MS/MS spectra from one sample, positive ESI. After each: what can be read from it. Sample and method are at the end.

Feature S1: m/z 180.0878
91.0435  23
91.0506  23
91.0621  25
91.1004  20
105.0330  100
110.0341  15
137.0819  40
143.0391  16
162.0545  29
Mass differences fit HNCO to 137.0819. Tentative composition C7H10N5O+. Observed at 172 s.

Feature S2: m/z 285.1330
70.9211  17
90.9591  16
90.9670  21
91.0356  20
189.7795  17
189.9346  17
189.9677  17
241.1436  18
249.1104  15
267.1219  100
Mass differences fit H2O to 267.1219, 2 H2O to 249.1104, CO2 to 241.1436. Fragments: 267.1219 C14H19O5+, 241.1436 C13H21O4+. The ion is C14H21O6+. Much of the strong signal is not assigned to this ion. Observed at 373 s.

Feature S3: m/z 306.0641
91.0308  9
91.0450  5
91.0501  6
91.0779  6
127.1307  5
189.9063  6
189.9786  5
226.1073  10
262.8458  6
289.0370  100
Mass differences fit NH3 to 289.0370, SO3 to 226.1073. Formula candidates: C14H13ClN3O3+ 0.19. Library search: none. Observed at 306 s.

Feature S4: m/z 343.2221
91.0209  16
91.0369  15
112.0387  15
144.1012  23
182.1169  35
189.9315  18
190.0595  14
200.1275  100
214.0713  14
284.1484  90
Mass differences fit C3H9N to 284.1484. Formula candidates: C17H31N2O5+ 0.19. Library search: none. Observed at 383 s.

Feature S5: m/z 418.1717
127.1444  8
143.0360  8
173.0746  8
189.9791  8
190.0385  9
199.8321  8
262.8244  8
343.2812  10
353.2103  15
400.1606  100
Mass differences fit H2O to 400.1606. Tentative composition C19H24N5O6+. (p = 0.57). Observed at 176 s.

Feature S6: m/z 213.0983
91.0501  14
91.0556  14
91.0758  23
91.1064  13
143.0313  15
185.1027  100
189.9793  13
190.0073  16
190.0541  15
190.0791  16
Mass differences fit CO to 185.1027. Formula: undetermined. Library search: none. Observed at 166 s.

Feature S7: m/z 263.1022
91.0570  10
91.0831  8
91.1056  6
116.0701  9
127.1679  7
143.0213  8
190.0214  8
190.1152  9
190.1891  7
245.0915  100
Mass differences fit H2O to 245.0915. Fragment formulas: 245.0915 C13H13N2O3+, 116.0701 C5H10NO2+. Likely formula C13H14N2O4 ([M+H]+, ion C13H15N2O4+). (p = 0.79). Observed at 267 s.
Chance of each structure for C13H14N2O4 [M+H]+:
  Neothramycin A, COc1cc2c(cc1O)N=CC1CCC(O)N1C2=O 0.10
  something else 0.90

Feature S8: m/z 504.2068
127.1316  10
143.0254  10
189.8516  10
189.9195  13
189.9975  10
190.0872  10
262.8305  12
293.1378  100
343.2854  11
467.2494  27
Tentative composition C22H34NO12+. (p = 0.68). Observed at 383 s.

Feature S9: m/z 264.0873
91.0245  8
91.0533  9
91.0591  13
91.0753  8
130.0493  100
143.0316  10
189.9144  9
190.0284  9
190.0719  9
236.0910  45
Mass differences fit CO to 236.0910. Formula candidates: C13H14NO5+ 0.25. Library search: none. Observed at 216 s.

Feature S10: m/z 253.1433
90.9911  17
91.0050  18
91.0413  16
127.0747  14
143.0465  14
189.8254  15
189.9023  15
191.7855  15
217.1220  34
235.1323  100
Mass differences fit H2O to 235.1323, 2 H2O to 217.1220. Tentative composition C14H21O4+. Much of the strong signal is not assigned to this ion. Observed at 354 s.

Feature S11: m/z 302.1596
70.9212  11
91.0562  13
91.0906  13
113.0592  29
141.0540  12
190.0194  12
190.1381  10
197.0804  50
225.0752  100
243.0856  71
Mass differences fit C3H9N to 243.0856. Tentative composition C14H24NO6+. A better scan would help confirm this. (p = 0.88). Observed at 154 s.

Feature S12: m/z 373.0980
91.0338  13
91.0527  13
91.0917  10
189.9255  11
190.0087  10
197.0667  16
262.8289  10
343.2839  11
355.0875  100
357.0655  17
Mass differences fit H2O to 355.0875, C6H8O6 to 197.0667. Formula: undetermined. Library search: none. Observed at 177 s.

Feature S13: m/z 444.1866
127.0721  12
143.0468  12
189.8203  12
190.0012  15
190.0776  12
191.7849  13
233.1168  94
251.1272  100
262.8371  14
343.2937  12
Peaks explained: 251.1272 C14H19O4+, 233.1168 C14H17O3+. Tentative composition C20H30NO10+. (p = 0.65). Observed at 377 s.

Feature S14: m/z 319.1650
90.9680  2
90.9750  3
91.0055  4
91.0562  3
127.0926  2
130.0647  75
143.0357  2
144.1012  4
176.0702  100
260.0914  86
Mass differences fit C3H9N to 260.0914. Likely formula C17H22N2O4 ([M+H]+, ion C17H23N2O4+). (p = 0.74). Observed at 318 s.
Chance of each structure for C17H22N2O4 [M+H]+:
  C[N+](C)(C)CC(CC(=O)[O-])OC(=O)Cc1c[nH]c2ccccc12 0.49
  something else 0.51

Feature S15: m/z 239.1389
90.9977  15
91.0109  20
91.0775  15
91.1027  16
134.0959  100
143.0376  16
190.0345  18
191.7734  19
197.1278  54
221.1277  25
Mass differences fit H2O to 221.1277, C2H2O to 197.1278. Fragments: 197.1278 C10H17N2O2+, 134.0959 C9H12N+. Tentative composition C12H19N2O3+. Much of the strong signal is not assigned to this ion. Observed at 370 s.

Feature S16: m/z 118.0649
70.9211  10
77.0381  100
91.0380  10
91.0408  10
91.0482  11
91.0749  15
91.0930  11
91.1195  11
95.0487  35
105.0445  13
Tentative composition C8H8N+. Much of the strong signal is not assigned to this ion. Observed at 285 s.

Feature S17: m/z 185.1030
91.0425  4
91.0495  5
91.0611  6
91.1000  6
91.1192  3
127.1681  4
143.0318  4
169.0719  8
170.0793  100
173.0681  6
Formula candidates: C7H13N4O2+ 0.09. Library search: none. Observed at 174 s.

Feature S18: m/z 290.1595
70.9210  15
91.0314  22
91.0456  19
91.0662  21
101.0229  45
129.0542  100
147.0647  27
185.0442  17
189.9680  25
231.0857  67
Mass differences fit C3H9N to 231.0857. Likely formula C13H23NO6 ([M+H]+, ion C13H24NO6+). Much of the strong signal is not assigned to this ion. Observed at 232 s.

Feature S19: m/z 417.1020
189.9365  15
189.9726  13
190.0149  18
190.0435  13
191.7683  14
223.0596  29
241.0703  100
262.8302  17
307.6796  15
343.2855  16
Mass differences fit C6H8O6 to 241.0703. Tentative composition C17H21O12+. Much of the strong signal is not assigned to this ion. Observed at 233 s.

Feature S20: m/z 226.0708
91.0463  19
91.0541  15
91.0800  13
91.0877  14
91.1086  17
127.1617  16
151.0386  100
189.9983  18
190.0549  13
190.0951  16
Mass differences fit C2H5NO2 to 151.0386. Tentative composition C10H12NO5+. Much of the strong signal is not assigned to this ion. Observed at 243 s.

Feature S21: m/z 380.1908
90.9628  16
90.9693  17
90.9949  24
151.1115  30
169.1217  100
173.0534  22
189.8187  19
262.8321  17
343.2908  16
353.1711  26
Fragment formulas: 169.1217 C10H17O2+, 151.1115 C10H15O+. Tentative composition C16H30NO9+. Much of the strong signal is not assigned to this ion. Observed at 363 s.

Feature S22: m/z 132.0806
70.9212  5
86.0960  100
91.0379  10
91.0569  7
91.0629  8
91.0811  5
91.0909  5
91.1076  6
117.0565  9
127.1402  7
The ion is C9H10N+. Possibly formed in the source. Much of the strong signal is not assigned to this ion. Observed at 225 s.

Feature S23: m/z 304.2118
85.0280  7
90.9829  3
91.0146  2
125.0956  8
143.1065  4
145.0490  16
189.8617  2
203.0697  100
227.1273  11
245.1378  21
Mass differences fit C3H9N to 245.1378. The ion is C15H30NO5+. A better scan would help confirm this. Much of the strong signal is not assigned to this ion. Observed at 354 s.

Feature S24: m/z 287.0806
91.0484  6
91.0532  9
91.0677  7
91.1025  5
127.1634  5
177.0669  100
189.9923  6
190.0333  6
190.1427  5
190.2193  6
Likely formula C9H20O6P2 ([M+H]+, ion C9H21O6P2+). (p = 0.71). Observed at 279 s.
Chance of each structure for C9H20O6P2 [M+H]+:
  CCC1(COP(C)(=O)OC)COP(C)(=O)OC1 0.38
  something else 0.62

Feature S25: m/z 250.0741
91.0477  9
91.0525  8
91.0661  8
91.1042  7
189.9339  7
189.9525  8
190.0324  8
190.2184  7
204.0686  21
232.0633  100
Mass differences fit H2O to 232.0633, CH2O2 to 204.0686. Main product ions: 232.0633 C9H14NO4S+, 204.0686 C8H14NO3S+. Tentative composition C9H16NO5S+. (p = 0.64). Observed at 252 s.

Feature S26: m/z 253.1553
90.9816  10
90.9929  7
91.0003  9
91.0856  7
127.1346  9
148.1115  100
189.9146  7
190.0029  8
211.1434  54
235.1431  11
Mass differences fit C2H2O to 211.1434. Tentative composition C13H21N2O3+. A better scan would help confirm this. (p = 0.61). Observed at 401 s.

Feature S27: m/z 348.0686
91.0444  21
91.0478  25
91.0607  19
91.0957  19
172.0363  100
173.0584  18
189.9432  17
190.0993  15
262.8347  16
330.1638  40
Mass differences fit C6H8O6 to 172.0363. Tentative composition C14H15NNaO8+. Another ion of the same compound would help confirm this. Much of the strong signal is not assigned to this ion. Observed at 232 s.

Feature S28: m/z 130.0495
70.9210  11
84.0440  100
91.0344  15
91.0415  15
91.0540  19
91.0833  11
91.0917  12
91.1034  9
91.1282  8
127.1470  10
Mass differences fit CH2O2 to 84.0440. Tentative composition C5H8NO3+. (p = 0.87). Observed at 227 s.

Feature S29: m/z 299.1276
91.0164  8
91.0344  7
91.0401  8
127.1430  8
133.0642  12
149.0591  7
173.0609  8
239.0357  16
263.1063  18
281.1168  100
Mass differences fit H2O to 281.1168, 2 H2O to 263.1063. Likely formula C18H18O4 ([M+H]+, ion C18H19O4+). (p = 0.72). Observed at 406 s.

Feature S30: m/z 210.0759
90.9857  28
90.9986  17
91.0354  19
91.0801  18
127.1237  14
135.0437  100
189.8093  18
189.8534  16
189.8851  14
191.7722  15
Mass differences fit C2H5NO2 to 135.0437. Likely formula C10H11NO4 ([M+H]+, ion C10H12NO4+). Much of the strong signal is not assigned to this ion. Observed at 323 s.

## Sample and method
Species: Homo sapiens
MS platform: LTQ Orbitrap
Method: positive ionization, DDA, LTQ Orbitrap
Time: 0 min
Treatment: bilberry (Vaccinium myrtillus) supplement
Material: urine
Project: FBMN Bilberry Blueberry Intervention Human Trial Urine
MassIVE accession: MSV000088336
